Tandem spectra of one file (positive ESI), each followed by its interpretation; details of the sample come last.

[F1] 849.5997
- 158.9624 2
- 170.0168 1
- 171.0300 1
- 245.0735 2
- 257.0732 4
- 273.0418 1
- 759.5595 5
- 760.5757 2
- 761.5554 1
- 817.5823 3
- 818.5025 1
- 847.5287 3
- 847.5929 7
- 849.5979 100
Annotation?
Best ion formula, uncertain: C46H87N2NaO8P+. This ion alone may not settle the call. RT 640 s.

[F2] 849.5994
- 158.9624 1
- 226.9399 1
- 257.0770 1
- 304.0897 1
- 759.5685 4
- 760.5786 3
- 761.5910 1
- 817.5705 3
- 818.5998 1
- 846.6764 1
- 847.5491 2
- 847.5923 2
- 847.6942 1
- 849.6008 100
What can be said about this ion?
Mass differences fit CH4O to 817.5705. No formula scored well. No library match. RT 642 s.

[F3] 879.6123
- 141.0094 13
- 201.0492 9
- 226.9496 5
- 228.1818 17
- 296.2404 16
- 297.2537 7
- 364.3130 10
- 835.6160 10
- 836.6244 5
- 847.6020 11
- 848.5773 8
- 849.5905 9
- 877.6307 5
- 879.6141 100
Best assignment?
Mass differences fit CH2O to 849.5905, CO2 to 835.6160. No formula scored well. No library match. RT 649 s.

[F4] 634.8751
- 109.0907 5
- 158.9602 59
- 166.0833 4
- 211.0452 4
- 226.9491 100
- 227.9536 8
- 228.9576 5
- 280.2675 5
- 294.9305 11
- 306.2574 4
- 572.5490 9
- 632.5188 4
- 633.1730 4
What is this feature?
Reads as inorganic or metal-containing ion. RT 649 s.

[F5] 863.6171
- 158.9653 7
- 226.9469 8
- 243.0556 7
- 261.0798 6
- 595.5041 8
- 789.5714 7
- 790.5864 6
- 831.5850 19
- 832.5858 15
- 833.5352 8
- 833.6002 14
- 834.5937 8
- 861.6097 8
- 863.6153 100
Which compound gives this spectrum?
Mass differences fit CH2O to 833.6002, CH4O to 831.5850. No formula scored well. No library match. RT 652 s.

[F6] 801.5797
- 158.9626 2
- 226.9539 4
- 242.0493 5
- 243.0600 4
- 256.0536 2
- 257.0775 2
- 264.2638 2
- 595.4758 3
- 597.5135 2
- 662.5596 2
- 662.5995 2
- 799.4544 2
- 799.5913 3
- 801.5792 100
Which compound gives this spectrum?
No formula scored well. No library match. RT 653 s.

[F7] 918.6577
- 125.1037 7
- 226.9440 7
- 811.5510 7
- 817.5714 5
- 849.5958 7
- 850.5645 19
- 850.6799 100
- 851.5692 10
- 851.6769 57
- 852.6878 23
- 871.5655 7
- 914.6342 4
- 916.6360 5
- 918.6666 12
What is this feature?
Best ion formula, uncertain: C51H94NNaO9P+. This ion alone may not settle the call. RT 654 s.

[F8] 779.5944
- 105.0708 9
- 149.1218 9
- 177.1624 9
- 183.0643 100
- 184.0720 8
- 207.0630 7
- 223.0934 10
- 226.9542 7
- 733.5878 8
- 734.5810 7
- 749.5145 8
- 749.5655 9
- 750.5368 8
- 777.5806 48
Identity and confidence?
No formula scored well. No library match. RT 658 s.

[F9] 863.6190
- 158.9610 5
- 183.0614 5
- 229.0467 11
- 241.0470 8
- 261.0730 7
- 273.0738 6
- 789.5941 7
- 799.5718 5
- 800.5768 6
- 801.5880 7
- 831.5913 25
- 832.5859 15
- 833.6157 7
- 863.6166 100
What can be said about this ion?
Mass differences fit CH4O to 831.5913. No formula scored well. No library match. RT 661 s.

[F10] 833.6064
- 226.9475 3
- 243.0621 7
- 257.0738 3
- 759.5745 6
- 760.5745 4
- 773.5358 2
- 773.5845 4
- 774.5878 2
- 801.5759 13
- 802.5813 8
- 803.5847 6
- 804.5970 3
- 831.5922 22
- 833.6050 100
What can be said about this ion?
Mass differences fit CH4O to 801.5759, C2H4O2 to 773.5845. No formula scored well. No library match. RT 665 s.

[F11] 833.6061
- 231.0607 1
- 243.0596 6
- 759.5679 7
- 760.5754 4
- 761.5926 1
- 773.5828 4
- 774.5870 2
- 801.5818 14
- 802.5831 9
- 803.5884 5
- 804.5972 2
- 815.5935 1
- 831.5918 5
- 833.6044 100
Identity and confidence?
Mass differences fit CH2O to 803.5884, C2H4O2 to 773.5828. No formula scored well. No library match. RT 668 s.

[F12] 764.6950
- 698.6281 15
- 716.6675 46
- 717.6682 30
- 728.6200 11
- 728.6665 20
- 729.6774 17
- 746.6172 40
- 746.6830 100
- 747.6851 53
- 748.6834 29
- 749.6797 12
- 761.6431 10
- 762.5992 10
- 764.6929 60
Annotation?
Mass differences fit H2O to 746.6830, 2 H2O to 728.6665. No formula scored well. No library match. RT 669 s.

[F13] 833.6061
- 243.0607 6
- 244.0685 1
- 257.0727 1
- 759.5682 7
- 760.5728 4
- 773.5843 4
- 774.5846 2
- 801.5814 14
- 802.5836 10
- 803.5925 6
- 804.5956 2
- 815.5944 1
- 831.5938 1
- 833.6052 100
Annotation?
Mass differences fit CH2O to 803.5925, C2H4O2 to 773.5843. No formula scored well. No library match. RT 671 s.

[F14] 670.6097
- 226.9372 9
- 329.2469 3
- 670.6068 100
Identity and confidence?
Best ion formula, uncertain: C42H81NNaO3+. This ion alone may not settle the call. RT 683 s.

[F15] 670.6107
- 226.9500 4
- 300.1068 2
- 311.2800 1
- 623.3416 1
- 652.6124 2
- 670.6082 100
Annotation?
Best ion formula, uncertain: C42H81NNaO3+. This ion alone may not settle the call. RT 689 s.

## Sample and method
Source given for the study: animalia
Mass spectrometer: maXis
Preparation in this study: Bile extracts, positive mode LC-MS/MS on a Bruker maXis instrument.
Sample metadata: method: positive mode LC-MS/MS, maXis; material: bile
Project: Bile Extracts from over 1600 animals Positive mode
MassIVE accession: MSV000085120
